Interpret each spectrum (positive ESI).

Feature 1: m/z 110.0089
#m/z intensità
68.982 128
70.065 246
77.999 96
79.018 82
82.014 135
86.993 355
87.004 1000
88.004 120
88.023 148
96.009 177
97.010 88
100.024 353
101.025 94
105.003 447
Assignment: Likely magnesium adduct ion: MgC3H4NO2+. (p = 0.94). Observed at 231 s.

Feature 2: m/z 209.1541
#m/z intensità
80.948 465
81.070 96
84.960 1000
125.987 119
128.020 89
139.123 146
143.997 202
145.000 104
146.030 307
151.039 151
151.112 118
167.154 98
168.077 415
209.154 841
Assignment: Best ion formula, uncertain: C13H21O2+. A better scan would help confirm this. Some main peaks are unassigned, so the spectrum may be mixed. Observed at 225 s.

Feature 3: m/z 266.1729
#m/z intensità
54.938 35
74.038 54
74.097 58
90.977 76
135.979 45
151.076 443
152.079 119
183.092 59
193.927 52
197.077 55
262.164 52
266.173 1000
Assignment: Ion formula C13H25NNaO3+; adduct and structure open. This ion alone may not settle the call. Observed at 230 s.

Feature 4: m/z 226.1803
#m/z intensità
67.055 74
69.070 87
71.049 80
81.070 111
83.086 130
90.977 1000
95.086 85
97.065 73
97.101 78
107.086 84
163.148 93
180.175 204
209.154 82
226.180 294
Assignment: Best ion formula, uncertain: C13H24NO2+. Some main peaks are unassigned, so the spectrum may be mixed. Observed at 230 s.

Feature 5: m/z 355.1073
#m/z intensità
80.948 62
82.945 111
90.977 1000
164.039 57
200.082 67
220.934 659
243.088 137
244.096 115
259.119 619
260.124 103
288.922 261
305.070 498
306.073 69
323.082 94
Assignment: Ion formula C14H19N4O5S+; adduct and structure open. A better scan would help confirm this. Some main peaks are unassigned, so the spectrum may be mixed. Observed at 226 s.

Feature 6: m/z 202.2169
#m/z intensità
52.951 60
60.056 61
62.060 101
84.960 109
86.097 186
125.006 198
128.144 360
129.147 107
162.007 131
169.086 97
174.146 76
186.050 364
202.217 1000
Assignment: Likely formula C12H27NO ([M+H]+, ion C12H28NO+). Observed at 226 s.

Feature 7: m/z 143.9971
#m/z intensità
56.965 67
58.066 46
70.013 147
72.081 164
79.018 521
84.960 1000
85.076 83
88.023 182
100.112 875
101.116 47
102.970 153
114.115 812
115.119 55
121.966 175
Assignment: Low-mass fragments fit 79.018 C5H3O+. Observed at 226 s.

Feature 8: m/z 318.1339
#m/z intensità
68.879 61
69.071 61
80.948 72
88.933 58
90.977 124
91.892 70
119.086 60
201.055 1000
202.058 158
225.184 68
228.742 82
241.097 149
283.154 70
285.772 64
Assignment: Best ion formula, uncertain: C17H20NO5+. A better scan would help confirm this. (p = 0.88). Observed at 228 s.
Assigned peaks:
- 69.071 = C5H9+
- 119.086 = C9H11+
- 201.055 = C12H9O3+

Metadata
Species: Homo sapiens
MS platform: Q Exactive
This injection: material: serum
Project: U19 T1000 Serum Untargeted Metabolomics
Tags: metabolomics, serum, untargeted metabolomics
